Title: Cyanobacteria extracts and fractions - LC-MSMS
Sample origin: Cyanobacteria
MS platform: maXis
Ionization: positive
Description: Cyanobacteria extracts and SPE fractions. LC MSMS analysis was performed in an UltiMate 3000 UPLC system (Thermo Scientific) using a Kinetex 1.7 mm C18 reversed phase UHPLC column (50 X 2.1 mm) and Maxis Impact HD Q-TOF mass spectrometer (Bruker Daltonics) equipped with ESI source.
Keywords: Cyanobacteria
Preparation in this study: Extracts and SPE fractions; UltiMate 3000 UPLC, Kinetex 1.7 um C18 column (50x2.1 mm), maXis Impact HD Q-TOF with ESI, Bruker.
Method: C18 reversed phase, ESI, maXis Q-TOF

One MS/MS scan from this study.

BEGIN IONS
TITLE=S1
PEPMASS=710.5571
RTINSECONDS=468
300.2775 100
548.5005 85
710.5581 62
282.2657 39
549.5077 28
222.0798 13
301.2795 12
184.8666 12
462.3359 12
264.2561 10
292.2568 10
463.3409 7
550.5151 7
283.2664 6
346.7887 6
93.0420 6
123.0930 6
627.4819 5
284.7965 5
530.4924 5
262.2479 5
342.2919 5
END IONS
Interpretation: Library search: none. No formula scored well. Neutral losses: C6H10O5 to 548.5005. Low-mass fragments fit 123.0930 C7H11N2+.
